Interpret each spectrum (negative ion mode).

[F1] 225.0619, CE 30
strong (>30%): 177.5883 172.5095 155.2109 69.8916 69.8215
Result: Ion formula C7H13O8-; adduct and structure open. A better scan would help confirm this. Some main peaks are unassigned, so the spectrum may be mixed. Retention 3.3 min.

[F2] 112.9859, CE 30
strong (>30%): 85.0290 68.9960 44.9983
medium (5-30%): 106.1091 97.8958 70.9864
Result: Ion formula C2F3O2-; adduct and structure open. Some main peaks are unassigned, so the spectrum may be mixed. Retention 3.3 min.

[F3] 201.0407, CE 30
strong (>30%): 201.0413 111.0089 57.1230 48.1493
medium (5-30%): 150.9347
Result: Ion formula C8H9O6-; adduct and structure open. A better scan would help confirm this. Retention 3.3 min.

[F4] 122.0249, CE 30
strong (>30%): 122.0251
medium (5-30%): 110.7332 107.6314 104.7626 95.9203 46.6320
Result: Best ion formula, uncertain: C6H4NO2-. A better scan would help confirm this. Retention 3.3 min.

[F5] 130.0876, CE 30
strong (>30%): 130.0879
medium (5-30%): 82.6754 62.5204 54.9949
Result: Ion formula C6H12NO2-; adduct and structure open. A better scan would help confirm this. Retention 3.4 min.

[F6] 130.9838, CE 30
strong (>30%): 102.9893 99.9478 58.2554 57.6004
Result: Reads as magnesium adduct ion (MgC2H3O5-). A better scan would help confirm this. Estimated probability 0.78. The spectrum may be mixed. Retention 3.4 min.

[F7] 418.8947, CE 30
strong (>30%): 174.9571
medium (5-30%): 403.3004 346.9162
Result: Reads as inorganic or metal-containing ion. A better scan would help confirm this. Estimated probability 0.78. Retention 3.4 min.

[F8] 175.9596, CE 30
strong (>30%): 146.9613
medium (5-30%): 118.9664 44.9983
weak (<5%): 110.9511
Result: Reads as inorganic or metal-containing ion. Estimated probability 0.80. Retention 3.4 min.

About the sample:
Instrument: Thermo Orbitrap Exploris 120
This injection: material: sterilized milk culture; strain: isolate ER1; group: thermophile; treatment: thermophilic isolate inoculated, 55 C for 48 hours; method: negative ion mode; chromatography: Reversed phase; ACQUITY UPLC HSS T3 (150 x 2.1mm,1.8um)
Data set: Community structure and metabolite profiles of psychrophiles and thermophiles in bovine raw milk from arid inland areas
